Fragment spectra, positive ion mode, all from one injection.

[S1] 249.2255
189.163[13] (C14H21+ (loss of C3H8O))
175.150[11]
161.134[15]
161.094[13]
157.101[24]
149.132[26] (C11H17+ (loss of C6H12O))
142.079[13]
135.116[48] (C10H15+ (loss of C7H14O))
133.100[25] (C10H13+ (loss of C7H16O))
129.069[12]
125.059[13]
123.115[12]
121.101[13] (C9H13+ (loss of C8H16O))
119.085[100] (C9H11+ (loss of C8H18O))
115.055[12]
115.039[50]
109.100[18] (C8H13+ (loss of C9H16O))
107.084[30] (C8H11+ (loss of C9H18O))
105.069[40] (C8H9+ (loss of C9H20O))
95.086[75] (C7H11+ (loss of C10H18O))
95.048[10] (C6H7O+ (loss of C11H22))
93.069[42] (C7H9+ (loss of C10H20O))
91.054[58] (C7H7+ (loss of C10H22O))
87.044[38]
81.070[52] (C6H9+ (loss of C11H20O))
79.054[22] (C6H7+ (loss of C11H22O))
77.038[10] (C6H5+ (loss of C11H24O))
67.054[32] (C5H7+ (loss of C12H22O))
What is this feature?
Ion formula probably C17H29O+. Another ion of the same compound would help confirm this. Observed at 8.4 min.

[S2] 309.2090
293.233[26]
292.227[100]
264.232[12]
227.175[10]
207.174[30] (C14H23O+ (loss of C4H6O3))
189.162[20]
175.147[16] (C13H19+ (loss of C5H10O4))
157.102[11] (C12H13+ (loss of C6H16O4))
149.134[16]
147.116[14] (C11H15+ (loss of C7H14O4))
137.095[11] (C9H13O+ (loss of C9H16O3))
133.100[27]
125.097[13]
119.085[31] (C9H11+ (loss of C9H18O4))
111.081[11] (C7H11O+ (loss of C11H18O3))
109.100[48] (C8H13+)
107.084[16]
107.049[16] (C7H7O+)
97.100[27] (C7H13+)
95.086[26] (C7H11+)
93.069[13] (C7H9+)
91.053[42] (C7H7+)
83.087[11]
81.070[24] (C6H9+)
79.054[13] (C6H7+)
71.087[11]
69.069[12] (C5H9+)
67.053[16]
What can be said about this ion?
C18H29O4+; most likely C18H28O4 as [M+H]+. No structure assigned. Observed at 8.5 min.

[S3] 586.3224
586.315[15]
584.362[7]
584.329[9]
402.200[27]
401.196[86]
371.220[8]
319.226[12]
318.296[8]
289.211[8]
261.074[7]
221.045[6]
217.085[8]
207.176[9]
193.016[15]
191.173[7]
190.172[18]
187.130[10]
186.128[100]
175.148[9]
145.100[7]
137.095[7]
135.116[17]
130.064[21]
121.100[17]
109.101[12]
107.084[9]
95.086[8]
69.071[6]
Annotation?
By mass alone: 145.100 C11H13+, 135.116 C10H15+, 130.064 C9H8N+, 109.101 C8H13+, 95.086 C7H11+. Possible markers: 130.064 (indole methylene). No confident formula. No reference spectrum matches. Observed at 8.6 min.

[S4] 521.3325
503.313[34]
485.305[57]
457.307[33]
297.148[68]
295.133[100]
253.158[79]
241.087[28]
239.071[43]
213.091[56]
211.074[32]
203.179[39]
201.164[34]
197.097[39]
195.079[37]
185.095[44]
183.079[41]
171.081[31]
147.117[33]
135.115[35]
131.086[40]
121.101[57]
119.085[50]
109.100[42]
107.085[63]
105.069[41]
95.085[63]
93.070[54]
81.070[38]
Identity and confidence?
Neutral losses: 2 H2O to 485.305. By mass alone: 147.117 C11H15+, 131.086 C10H11+, 121.101 C9H13+, 119.085 C9H11+, 109.100 C8H13+, 107.085 C8H11+, 95.085 C7H11+, 93.070 C7H9+, 81.070 C6H9+. Candidate ion formulas, none certain: C33H45O5+, score 0.37. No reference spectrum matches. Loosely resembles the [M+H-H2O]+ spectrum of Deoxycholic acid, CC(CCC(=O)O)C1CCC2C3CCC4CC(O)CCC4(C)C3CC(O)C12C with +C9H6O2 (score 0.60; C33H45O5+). Observed at 8.6 min.

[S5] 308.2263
266.216[9]
249.185[10] (C16H25O2+ (loss of C2H5NO))
249.148[9] (C15H21O3+ (loss of C3H9N))
225.204[9]
224.201[74] (C14H26NO+ (loss of C4H4O2))
208.176[10]
207.174[31] (C14H23O+ (loss of C4H7NO2))
189.163[24] (C14H21+ (loss of C4H9NO3))
150.091[13] (C9H12NO+ (loss of C9H18O2))
137.096[12] (C9H13O+ (loss of C9H17NO2))
129.069[9] (C10H9+ (loss of C8H21NO3))
119.083[18]
112.074[20]
110.103[9]
109.102[34] (C8H13+ (loss of C10H17NO3))
109.066[14] (C7H9O+ (loss of C11H21NO2))
107.048[9] (C7H7O+)
105.069[11] (C8H9+)
105.044[9]
97.101[100] (C7H13+)
95.085[11] (C7H11+)
85.027[20] (C4H5O2+)
81.070[10] (C6H9+)
79.055[13]
69.070[15] (C5H9+)
67.054[14] (C5H7+)
57.069[10] (C4H9+)
55.054[18] (C4H7+)
Best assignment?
Ion formula probably C18H30NO3+. Observed at 8.7 min.

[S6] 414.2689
414.264[100] (C25H36NO4+ (precursor))
398.230[5] (C24H32NO4+ (loss of CH4))
346.200[10] (C20H28NO4+ (loss of C5H8))
278.138[15] (C15H20NO4+ (loss of C10H16))
276.122[7] (C15H18NO4+ (loss of C10H18))
262.108[5] (C14H16NO4+ (loss of C11H20))
248.092[11] (C13H14NO4+ (loss of C12H22))
244.097[8] (C14H14NO3+ (loss of C11H22O))
236.091[5] (C12H14NO4+ (loss of C13H22))
234.073[9]
230.082[17] (C13H12NO3+ (loss of C12H24O))
223.079[15]
222.075[83] (C11H12NO4+ (loss of C14H24))
216.065[15] (C12H10NO3+ (loss of C13H26O))
205.072[9]
204.067[24]
203.071[7] (C12H11O3+)
191.059[10]
189.089[8] (C12H13O2+)
178.050[8] (C9H8NO3+)
176.071[12] (C10H10NO2+)
162.030[10] (C9H6O3+•)
161.063[7]
147.043[5] (C9H7O2+)
135.045[7]
119.086[5] (C9H11+)
81.068[5]
69.069[5] (C5H9+)
What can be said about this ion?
Tentatively CC(C)=CCCC(C)=CCCC(C)=CCc1c(O)cc2c(c1O)CN(CCO)C2=O (C25H35NO4, [M+H]+). Observed at 8.7 min.
Structure candidates for C25H35NO4 [M+H]+, most likely first: CC(C)=CCCC(C)=CCCC(C)=CCc1c(O)cc2c(c1O)CN(CCO)C2=O, p=0.63; CC(C)=CCCC(C)=CCCC1(C)CCc2c(O)cc3c(c2O1)CN(CCO)C3=O (in silico), p=0.03; other, p=0.34

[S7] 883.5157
883.510[100] (C52H71N2O10+ (precursor))
881.493[1]
868.512[1]
867.508[2]
866.504[2]
865.498[5] (C52H69N2O9+ (loss of H2O))
863.472[1]
840.526[1]
839.507[3]
838.508[14] (C51H70N2O8+•)
837.505[24] (C51H69N2O8+ (loss of CH2O2))
821.510[2] (C51H69N2O7+ (loss of CH2O3))
820.506[1]
819.494[1] (C51H67N2O7+ (loss of CH2O2 + H2O))
676.327[1]
675.327[2] (C38H47N2O9+)
592.323[1]
585.234[1]
579.329[1]
561.316[1]
518.322[1]
492.269[1]
471.290[1]
470.290[1]
452.280[1]
369.223[1]
368.221[4] (C23H30NO3+)
349.246[1]
Identity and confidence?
Ion formula probably C52H71N2O10+. Another ion of the same compound would help confirm this. Observed at 8.7 min.

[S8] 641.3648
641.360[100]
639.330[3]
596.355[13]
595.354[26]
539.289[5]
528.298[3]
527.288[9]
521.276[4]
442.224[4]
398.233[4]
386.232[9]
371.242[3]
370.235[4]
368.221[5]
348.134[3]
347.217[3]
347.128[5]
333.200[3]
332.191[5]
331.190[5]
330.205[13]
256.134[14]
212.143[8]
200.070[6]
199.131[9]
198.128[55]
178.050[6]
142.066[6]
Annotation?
Neutral losses: CH2O2 to 595.354. By mass alone: 142.066 C10H8N+. No confident formula. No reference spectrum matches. Observed at 8.7 min.

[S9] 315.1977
315.193[36] (C18H28NaO3+ (precursor))
300.286[13]
276.209[11]
275.200[100] (C18H27O2+ (loss of HNaO))
273.146[12] (C15H22NaO3+ (loss of C3H6))
257.190[22] (C18H25O+ (loss of H3NaO2))
230.198[12]
229.196[53] (C17H25+ (loss of CH3NaO3))
219.212[11]
215.180[18] (C16H23+ (loss of C2H5NaO3))
191.107[14] (C12H15O2+ (loss of C6H13NaO))
189.163[10] (C14H21+ (loss of C4H7NaO3))
177.094[14]
175.146[10]
173.129[18]
147.113[11]
145.099[23]
133.102[17]
131.085[35] (C10H11+ (loss of C8H17NaO3))
125.099[12]
119.086[23] (C9H11+ (loss of C9H17NaO3))
105.068[22]
95.084[28] (C7H11+)
91.052[19]
81.068[12]
79.053[18] (C6H7+)
69.069[10]
67.054[11] (C5H7+)
Which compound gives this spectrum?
Ion formula probably C18H28NaO3+. Another ion of the same compound would help confirm this. Observed at 8.8 min.

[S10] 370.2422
368.221[31]
353.210[4]
302.176[3]
246.113[3]
234.112[13] (C13H16NO3+ (loss of C10H16))
232.096[11] (C13H14NO3+ (loss of C10H18))
218.080[7] (C12H12NO3+ (loss of C11H20))
217.073[4]
216.066[4]
204.065[10] (C11H10NO3+ (loss of C12H22))
203.071[2]
192.065[3]
190.049[10] (C10H8NO3+ (loss of C13H24))
189.090[6] (C12H13O2+ (loss of C11H19NO))
179.054[9]
178.049[100] (C9H8NO3+ (loss of C14H24))
175.075[4]
163.039[2]
161.059[6] (C10H9O2+)
150.054[13] (C8H8NO2+)
147.043[6] (C9H7O2+)
137.131[5] (C10H17+)
132.044[2]
122.061[3]
122.023[9] (C6H4NO2+)
95.085[4]
81.070[3]
69.070[3]
What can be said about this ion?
Tentatively Chartarutine B, CC(C)=CCCC(C)=CCCC(C)=CCc1c(O)cc2c(c1O)CNC2=O or a related isomer (C23H31NO3, [M+H]+). Class: Prenol lipids. Observed at 8.8 min.
Structure candidates for C23H31NO3 [M+H]+, most likely first: Chartarutine B, CC(C)=CCCC(C)=CCCC(C)=CCc1c(O)cc2c(c1O)CNC2=O, p=0.23; other, p=0.77

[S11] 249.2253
161.132[21] (C12H17+ (loss of C5H12O))
157.101[63]
147.115[23]
145.103[22]
143.086[23]
136.122[20]
135.119[40]
133.100[35] (C10H13+ (loss of C7H16O))
131.085[20] (C10H11+ (loss of C7H18O))
125.058[23]
123.116[20] (C9H15+ (loss of C8H14O))
121.101[43] (C9H13+ (loss of C8H16O))
119.085[93] (C9H11+ (loss of C8H18O))
117.068[30]
115.038[69]
109.101[32] (C8H13+ (loss of C9H16O))
107.086[48] (C8H11+ (loss of C9H18O))
105.070[96] (C8H9+ (loss of C9H20O))
105.045[29]
96.090[19]
95.086[38] (C7H11+ (loss of C10H18O))
95.049[21] (C6H7O+ (loss of C11H22))
93.070[38] (C7H9+ (loss of C10H20O))
91.054[100] (C7H7+ (loss of C10H22O))
87.046[27]
81.070[19] (C6H9+ (loss of C11H20O))
79.053[33] (C6H7+ (loss of C11H22O))
67.055[35] (C5H7+ (loss of C12H22O))
Best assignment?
Ion formula probably C17H29O+. The call may need more than this one scan. Observed at 8.8 min.

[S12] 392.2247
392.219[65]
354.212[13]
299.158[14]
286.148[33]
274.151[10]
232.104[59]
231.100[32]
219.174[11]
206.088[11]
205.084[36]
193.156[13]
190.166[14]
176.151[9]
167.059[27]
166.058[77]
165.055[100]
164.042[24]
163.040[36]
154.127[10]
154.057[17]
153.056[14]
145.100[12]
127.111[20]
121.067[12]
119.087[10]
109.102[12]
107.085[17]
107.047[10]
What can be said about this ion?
Ion formula probably C23H31NNaO3+. Another ion of the same compound would help confirm this. Observed at 8.9 min.

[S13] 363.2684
363.263[98] (C21H35N2O3+ (precursor))
346.256[11]
345.256[16]
293.188[14]
267.169[12] (C14H23N2O3+ (loss of C7H12))
249.160[7] (C14H21N2O2+ (loss of C7H14O))
247.144[6] (C14H19N2O2+ (loss of C7H16O))
224.203[8]
208.176[7]
207.175[31] (C14H23O+ (loss of C7H12N2O2))
193.096[7] (C10H13N2O2+ (loss of C11H22O))
189.162[10]
178.052[19]
158.098[9]
140.068[11]
137.095[16] (C9H13O+)
135.117[16] (C10H15+)
123.116[10] (C9H15+)
111.081[12] (C7H11O+)
109.100[37] (C8H13+)
109.066[6]
98.102[6]
97.101[100] (C7H13+)
96.046[6]
81.069[12] (C6H9+)
69.070[8] (C5H9+)
67.053[15] (C5H7+)
55.053[25] (C4H7+)
Best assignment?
Ion formula probably C21H35N2O3+. Observed at 8.9 min.
Structure candidates for C21H35N2O3 [M]+, most likely first: Lapyrium, CCCCCCCCCCCC(=O)OCCNC(=O)C[n+]1ccccc1, p=0.47; other, p=0.53

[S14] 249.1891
203.144[11] (C14H19O+ (loss of C2H6O))
175.148[11] (C13H19+ (loss of C3H6O2))
161.132[23] (C12H17+ (loss of C4H8O2))
147.079[17] (C10H11O+ (loss of C6H14O))
133.102[11] (C10H13+ (loss of C6H12O2))
133.064[40] (C9H9O+ (loss of C7H16O))
131.086[14] (C10H11+ (loss of C6H14O2))
129.068[16]
128.062[19] (C10H8+•)
125.059[13] (C7H9O2+ (loss of C9H16))
119.085[39] (C9H11+ (loss of C7H14O2))
117.069[38] (C9H9+ (loss of C7H16O2))
115.053[16] (C9H7+ (loss of C7H18O2))
115.039[12]
107.086[20] (C8H11+ (loss of C8H14O2))
107.049[27] (C7H7O+ (loss of C9H18O))
105.070[100] (C8H9+ (loss of C8H16O2))
105.044[40]
103.054[37] (C8H7+ (loss of C8H18O2))
95.085[14] (C7H11+ (loss of C9H14O2))
95.049[14] (C6H7O+ (loss of C10H18O))
93.070[14] (C7H9+ (loss of C9H16O2))
91.054[78] (C7H7+ (loss of C9H18O2))
87.043[12] (C4H7O2+ (loss of C12H18))
79.054[37] (C6H7+ (loss of C10H18O2))
77.039[17] (C6H5+ (loss of C10H20O2))
73.028[42] (C3H5O2+ (loss of C13H20))
67.054[18] (C5H7+ (loss of C11H18O2))
Identity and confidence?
A weak lead: FA 14:4 ethyl ester, C16H24O2, [M+H]+. Observed at 9.0 min.

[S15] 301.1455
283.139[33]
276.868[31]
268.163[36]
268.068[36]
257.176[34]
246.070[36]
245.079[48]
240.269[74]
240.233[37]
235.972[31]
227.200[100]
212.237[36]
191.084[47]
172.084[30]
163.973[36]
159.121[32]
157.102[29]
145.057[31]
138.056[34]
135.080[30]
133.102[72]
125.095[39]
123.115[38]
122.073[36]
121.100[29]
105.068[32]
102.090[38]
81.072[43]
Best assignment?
Ion formula probably C16H22NaO4+. This scan alone may not settle the call. Much of the strong signal is not assigned to this ion. Observed at 9.0 min.

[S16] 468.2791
468.273[68] (C28H38NO5+ (precursor))
452.271[6]
451.266[32]
450.263[100] (C28H36NO4+ (loss of H2O))
406.237[4]
400.213[5] (C23H30NO5+ (loss of C5H8))
351.196[4] (C23H27O3+ (loss of C5H11NO2))
326.139[6] (C19H20NO4+ (loss of C9H18O))
318.133[5] (C17H20NO5+ (loss of C11H18))
316.117[8] (C17H18NO5+ (loss of C11H20))
298.109[4] (C17H16NO4+ (loss of C11H22O))
282.113[5] (C17H16NO3+ (loss of C11H22O2))
275.103[8]
270.114[10]
260.092[6] (C14H14NO4+)
258.111[5] (C15H16NO3+)
256.096[7] (C15H14NO3+)
244.097[7] (C14H14NO3+)
242.080[5] (C14H12NO3+)
232.096[4]
230.081[6] (C13H12NO3+)
216.066[22] (C12H10NO3+)
204.066[8] (C11H10NO3+)
190.049[7] (C10H8NO3+)
178.049[5] (C9H8NO3+)
121.100[4]
109.101[4] (C8H13+)
81.071[5] (C6H9+)
Which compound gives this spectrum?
Ion formula probably C28H38NO5+. Observed at 9.0 min.

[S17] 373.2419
371.221[4]
356.222[3]
353.210[2]
234.114[2]
231.102[3]
205.085[6] (C12H13O3+ (loss of C11H20O))
191.055[2]
181.050[3]
179.054[7]
178.049[10]
167.059[2]
166.058[12]
165.054[100] (C9H9O3+)
163.039[23] (C9H7O3+)
161.062[2]
153.125[3]
147.043[3]
137.061[5]
135.116[5] (C10H15+)
133.101[2]
121.099[3]
109.066[4]
107.087[3]
95.085[3]
69.068[3]
Identity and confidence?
C23H33O4+; most likely C23H32O4 as [M+H]+. No structure assigned. Observed at 9.0 min.
Structure candidates for C23H32O4 [M+H]+, most likely first: LL-Z1272.Episilon, CC(=CCc1c(O)cc(C)c(C=O)c1O)CCC1(C)C(C)CCC(=O)C1C, p=0.23; Cc1cc(O)c2c(c1C=O)OC1(C2)C(C)CCC2C(C)(C)C(O)CCC21C, p=0.17; CC1=C(Cc2c(O)cc(C)c(C=O)c2O)C2(C)CCC(O)C(C)(C)C2CC1, p=0.05; other, p=0.55

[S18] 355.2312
355.229[7] (C23H31O3+ (precursor))
353.250[5]
322.237[7]
291.216[9]
290.211[6]
208.177[10]
207.177[12]
181.050[4]
166.084[4]
166.057[11]
165.054[100] (C9H9O3+ (loss of C14H22))
163.039[32] (C9H7O3+ (loss of C14H24))
149.060[5] (C9H9O2+)
147.118[4]
147.041[4]
137.097[5] (C9H13O+)
135.118[5]
123.115[5]
121.099[4]
119.084[5] (C9H11+)
109.102[12]
107.087[5]
97.101[12] (C7H13+)
93.069[4]
91.053[7] (C7H7+)
81.068[4]
79.055[4]
67.055[4] (C5H7+)
What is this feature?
C23H31O3+; most likely C23H30O3 as [M+H]+. No structure assigned. Observed at 9.0 min.

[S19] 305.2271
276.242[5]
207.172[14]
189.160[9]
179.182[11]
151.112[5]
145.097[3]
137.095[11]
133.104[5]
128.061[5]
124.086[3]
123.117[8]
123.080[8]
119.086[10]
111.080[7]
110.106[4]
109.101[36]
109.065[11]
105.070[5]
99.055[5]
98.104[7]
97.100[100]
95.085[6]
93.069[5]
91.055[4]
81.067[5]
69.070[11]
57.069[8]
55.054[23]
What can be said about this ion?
By mass alone: 123.117 C9H15+, 119.086 C9H11+, 109.101 C8H13+, 105.070 C8H9+, 99.055 C4H7N2O+, 97.100 C7H13+, 95.085 C7H11+, 69.070 C5H9+, 57.069 C4H9+, 55.054 C4H7+. Candidate ion formulas, none certain: C16H34O3P+, score 0.33; C18H29N2O2+, score 0.08. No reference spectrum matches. Observed at 9.1 min.

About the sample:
Organism: Stachybotrys
Instrument: Xevo G2 Q-Tof
Study: Stachybotrys at
Tags: spirolactans
